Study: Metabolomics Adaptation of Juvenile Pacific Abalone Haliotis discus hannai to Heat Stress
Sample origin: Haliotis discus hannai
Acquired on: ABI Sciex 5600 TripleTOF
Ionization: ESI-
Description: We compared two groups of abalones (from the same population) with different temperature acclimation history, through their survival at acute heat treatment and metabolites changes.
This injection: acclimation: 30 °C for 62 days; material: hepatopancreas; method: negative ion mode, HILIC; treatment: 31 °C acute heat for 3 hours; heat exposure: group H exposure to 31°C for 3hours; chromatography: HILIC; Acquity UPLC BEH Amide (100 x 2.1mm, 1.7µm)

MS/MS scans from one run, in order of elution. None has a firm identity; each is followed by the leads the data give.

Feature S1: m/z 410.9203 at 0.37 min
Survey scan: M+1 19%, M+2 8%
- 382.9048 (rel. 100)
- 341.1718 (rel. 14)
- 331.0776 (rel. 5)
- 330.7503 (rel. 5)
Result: Reads as inorganic or metal-containing ion.

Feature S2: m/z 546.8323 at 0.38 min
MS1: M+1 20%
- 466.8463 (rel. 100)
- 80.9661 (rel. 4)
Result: Reads as inorganic or metal-containing ion.

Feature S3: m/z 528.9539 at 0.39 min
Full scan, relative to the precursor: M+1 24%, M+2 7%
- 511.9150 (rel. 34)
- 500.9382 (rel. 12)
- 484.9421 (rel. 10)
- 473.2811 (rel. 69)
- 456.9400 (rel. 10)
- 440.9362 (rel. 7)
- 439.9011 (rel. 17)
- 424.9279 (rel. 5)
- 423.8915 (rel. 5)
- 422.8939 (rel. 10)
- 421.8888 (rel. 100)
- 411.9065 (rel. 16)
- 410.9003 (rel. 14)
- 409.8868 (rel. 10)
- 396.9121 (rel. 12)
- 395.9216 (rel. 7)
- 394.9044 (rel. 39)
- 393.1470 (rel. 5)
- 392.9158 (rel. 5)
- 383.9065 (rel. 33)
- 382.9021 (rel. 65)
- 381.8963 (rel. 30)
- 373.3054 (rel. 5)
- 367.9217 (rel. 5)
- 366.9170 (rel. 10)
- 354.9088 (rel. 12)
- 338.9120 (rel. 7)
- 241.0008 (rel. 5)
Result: Reads as inorganic or metal-containing ion. A better scan would help confirm this.

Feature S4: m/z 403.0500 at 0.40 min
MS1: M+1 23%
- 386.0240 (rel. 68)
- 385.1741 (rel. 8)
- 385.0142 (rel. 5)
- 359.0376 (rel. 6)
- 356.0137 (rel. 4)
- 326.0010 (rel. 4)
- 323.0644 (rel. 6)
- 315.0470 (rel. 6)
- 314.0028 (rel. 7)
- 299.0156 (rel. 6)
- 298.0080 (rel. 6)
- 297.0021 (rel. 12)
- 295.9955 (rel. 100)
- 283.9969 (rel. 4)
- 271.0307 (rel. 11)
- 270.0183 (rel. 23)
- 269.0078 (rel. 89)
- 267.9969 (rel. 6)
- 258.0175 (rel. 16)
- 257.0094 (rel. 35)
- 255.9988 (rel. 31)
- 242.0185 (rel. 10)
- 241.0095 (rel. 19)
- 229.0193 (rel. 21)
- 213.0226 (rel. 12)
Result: Formula candidates: C20H11N4O4S- (97% of fragment height); C9H16N4O12P- (97% of fragment height). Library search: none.

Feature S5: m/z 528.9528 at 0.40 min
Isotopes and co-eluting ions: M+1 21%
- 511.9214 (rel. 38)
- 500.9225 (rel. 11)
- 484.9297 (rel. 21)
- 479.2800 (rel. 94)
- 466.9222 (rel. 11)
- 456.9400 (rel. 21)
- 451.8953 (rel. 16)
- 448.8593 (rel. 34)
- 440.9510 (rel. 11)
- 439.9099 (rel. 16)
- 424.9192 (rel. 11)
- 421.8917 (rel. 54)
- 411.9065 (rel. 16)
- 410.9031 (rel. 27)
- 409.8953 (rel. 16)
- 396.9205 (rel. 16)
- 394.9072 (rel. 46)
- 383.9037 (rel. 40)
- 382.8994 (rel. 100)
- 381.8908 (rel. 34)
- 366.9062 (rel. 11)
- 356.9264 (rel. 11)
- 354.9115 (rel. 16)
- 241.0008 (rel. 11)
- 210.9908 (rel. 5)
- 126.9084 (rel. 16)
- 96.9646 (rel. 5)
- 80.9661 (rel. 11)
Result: Reads as inorganic or metal-containing ion. A better scan would help confirm this.

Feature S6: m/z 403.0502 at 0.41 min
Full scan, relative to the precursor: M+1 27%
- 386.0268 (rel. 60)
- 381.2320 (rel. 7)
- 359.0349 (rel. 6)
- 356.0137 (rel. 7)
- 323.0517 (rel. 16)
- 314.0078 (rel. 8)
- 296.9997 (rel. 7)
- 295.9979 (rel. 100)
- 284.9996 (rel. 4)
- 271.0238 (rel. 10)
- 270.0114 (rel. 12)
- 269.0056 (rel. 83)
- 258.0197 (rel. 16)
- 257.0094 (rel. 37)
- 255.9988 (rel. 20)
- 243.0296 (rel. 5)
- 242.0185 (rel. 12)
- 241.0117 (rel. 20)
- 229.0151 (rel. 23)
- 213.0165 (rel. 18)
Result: Losses from the precursor: NH3 to 386.0268. Formula candidates: C20H11N4O4S- (94% of fragment height). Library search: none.

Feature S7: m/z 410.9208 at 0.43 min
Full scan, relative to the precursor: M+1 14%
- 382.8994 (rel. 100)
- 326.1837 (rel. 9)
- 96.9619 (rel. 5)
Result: Reads as inorganic or metal-containing ion. A better scan would help confirm this.

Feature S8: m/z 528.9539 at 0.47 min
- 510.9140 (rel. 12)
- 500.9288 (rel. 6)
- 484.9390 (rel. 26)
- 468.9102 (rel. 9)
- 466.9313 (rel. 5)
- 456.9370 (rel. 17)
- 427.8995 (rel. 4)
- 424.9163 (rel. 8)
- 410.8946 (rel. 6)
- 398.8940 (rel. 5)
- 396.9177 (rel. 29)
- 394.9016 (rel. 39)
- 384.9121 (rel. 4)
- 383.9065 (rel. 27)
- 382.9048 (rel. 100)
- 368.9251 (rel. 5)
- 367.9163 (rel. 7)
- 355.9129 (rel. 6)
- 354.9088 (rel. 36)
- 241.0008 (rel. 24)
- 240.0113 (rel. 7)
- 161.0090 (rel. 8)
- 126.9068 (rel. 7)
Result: Reads as inorganic or metal-containing ion.

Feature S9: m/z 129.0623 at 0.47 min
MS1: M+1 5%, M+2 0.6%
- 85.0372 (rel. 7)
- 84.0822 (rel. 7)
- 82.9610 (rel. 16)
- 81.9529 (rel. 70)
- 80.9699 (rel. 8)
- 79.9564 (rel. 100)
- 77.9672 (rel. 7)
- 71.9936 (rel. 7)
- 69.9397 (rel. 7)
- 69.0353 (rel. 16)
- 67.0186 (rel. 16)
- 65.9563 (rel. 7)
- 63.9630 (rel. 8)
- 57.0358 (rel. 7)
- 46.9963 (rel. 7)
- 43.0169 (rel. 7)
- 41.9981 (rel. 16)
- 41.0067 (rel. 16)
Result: By mass alone: 84.0822 C5H10N-. Formula: undetermined. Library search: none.

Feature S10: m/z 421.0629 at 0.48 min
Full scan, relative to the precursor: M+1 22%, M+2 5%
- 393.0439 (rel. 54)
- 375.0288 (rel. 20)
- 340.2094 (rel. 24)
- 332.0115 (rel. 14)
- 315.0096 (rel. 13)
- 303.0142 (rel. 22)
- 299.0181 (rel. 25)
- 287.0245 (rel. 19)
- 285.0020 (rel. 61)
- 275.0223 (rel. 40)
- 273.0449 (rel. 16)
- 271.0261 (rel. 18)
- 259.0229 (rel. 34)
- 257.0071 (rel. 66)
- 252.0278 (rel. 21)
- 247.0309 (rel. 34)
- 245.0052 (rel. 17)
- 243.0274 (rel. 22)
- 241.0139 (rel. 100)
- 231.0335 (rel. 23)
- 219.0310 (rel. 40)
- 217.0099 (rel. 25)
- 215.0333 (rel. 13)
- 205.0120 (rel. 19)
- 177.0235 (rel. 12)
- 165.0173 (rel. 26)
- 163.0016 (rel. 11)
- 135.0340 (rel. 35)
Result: Formula candidates: C16H13N4O10- (89% of fragment height). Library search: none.

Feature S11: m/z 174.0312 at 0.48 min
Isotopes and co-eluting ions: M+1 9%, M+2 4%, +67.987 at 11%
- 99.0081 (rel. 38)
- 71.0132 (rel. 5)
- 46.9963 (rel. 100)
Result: Reads as inorganic or metal-containing ion. A better scan would help confirm this.

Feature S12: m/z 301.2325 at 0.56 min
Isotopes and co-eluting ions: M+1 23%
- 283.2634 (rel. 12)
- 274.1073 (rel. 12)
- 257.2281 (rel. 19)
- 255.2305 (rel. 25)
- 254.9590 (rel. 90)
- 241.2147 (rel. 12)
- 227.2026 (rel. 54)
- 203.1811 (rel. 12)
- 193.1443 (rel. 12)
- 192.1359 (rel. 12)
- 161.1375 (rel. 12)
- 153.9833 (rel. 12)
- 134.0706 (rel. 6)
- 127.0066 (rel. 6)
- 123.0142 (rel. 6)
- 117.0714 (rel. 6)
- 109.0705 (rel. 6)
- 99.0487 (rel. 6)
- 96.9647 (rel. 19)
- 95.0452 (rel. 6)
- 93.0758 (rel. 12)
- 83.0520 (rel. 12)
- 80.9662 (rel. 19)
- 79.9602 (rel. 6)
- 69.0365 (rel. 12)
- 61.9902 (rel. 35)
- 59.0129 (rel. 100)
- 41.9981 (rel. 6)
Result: Losses from the precursor: CH2O2 to 255.2305, C2H4O2 to 241.2147. By mass alone: 69.0365 C4H5O-, 59.0129 C2H3O2-. Formula: undetermined. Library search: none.

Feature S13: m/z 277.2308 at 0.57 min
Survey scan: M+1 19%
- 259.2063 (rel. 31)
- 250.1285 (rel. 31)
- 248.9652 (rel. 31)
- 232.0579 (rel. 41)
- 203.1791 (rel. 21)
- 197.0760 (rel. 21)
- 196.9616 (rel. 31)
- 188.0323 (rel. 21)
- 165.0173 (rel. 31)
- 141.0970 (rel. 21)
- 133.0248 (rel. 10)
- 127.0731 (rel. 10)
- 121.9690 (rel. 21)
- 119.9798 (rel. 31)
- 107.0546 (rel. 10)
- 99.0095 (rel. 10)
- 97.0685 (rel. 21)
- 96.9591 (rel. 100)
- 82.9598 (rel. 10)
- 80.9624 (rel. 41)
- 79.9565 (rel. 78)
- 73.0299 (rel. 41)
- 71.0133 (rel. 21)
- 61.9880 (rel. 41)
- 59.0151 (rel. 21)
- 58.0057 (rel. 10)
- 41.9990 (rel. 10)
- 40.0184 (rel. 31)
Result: By mass alone: 73.0299 C3H5O2-, 71.0133 C3H3O2-, 59.0151 C2H3O2-, 40.0184 C2H2N-. Formula: undetermined. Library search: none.

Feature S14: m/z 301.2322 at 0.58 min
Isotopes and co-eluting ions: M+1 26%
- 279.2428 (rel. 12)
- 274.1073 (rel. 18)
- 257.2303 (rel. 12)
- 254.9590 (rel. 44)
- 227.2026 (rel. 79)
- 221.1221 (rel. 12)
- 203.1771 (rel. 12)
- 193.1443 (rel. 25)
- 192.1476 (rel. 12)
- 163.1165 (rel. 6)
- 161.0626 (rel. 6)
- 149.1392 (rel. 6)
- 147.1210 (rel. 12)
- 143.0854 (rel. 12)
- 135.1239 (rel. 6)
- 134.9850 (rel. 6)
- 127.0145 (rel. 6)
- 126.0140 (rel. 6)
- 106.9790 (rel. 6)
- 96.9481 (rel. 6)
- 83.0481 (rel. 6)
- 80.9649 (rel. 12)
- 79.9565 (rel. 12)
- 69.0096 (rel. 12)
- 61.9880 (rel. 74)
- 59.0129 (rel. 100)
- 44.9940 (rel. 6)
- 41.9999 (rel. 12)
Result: By mass alone: 69.0096 C2HN2O-, 59.0129 C2H3O2-. Formula: undetermined. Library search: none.

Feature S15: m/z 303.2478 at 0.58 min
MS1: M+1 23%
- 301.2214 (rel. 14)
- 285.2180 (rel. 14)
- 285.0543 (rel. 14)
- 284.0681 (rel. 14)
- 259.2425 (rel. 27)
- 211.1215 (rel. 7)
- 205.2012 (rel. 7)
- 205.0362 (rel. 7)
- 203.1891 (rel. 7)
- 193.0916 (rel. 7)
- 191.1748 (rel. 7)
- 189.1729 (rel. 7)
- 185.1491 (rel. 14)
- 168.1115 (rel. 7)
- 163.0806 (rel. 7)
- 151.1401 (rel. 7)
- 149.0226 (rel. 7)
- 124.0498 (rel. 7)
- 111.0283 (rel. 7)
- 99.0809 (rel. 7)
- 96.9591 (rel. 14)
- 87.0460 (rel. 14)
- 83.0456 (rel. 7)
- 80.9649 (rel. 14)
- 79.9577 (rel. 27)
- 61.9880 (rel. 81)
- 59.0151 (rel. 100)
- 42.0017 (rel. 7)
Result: By mass alone: 87.0460 C4H7O2-, 59.0151 C2H3O2-. Formula: undetermined. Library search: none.

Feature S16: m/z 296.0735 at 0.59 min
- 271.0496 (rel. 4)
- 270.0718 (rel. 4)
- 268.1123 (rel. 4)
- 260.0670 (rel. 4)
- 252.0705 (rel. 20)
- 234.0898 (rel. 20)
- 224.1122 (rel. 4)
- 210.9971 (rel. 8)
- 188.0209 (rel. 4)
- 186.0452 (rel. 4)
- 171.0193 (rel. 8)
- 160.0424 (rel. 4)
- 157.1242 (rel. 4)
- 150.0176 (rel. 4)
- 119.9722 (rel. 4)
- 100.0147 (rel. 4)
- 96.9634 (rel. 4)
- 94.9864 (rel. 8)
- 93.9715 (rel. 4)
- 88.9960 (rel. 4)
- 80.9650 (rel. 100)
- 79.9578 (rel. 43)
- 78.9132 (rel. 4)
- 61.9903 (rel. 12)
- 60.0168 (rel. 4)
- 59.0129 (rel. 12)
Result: By mass alone: 59.0129 C2H3O2-. Formula candidates: C9H18N3O4S2- (66% of fragment height). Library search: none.

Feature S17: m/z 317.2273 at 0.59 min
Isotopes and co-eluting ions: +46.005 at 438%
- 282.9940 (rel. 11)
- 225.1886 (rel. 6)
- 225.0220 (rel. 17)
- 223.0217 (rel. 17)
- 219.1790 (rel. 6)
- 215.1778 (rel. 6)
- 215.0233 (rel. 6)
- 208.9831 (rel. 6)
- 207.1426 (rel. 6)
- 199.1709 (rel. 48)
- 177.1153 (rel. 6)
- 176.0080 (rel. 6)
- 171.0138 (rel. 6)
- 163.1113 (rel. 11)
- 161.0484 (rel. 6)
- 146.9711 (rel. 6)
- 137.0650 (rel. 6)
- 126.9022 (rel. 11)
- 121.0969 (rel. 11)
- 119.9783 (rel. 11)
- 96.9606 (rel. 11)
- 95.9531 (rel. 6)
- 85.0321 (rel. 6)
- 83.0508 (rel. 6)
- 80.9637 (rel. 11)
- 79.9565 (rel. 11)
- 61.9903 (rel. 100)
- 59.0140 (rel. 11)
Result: By mass alone: 59.0140 C2H3O2-. Formula: undetermined. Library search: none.

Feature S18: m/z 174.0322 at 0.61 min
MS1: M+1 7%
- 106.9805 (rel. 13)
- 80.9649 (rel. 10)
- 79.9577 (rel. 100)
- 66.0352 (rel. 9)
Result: Reads as inorganic or metal-containing ion.

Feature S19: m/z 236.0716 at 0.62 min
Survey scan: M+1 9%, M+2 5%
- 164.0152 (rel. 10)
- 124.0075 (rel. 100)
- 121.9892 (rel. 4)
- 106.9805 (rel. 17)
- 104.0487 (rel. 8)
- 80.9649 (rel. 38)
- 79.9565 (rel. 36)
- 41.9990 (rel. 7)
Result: Formula candidates: C7H14N3O4S- (85% of fragment height). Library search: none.
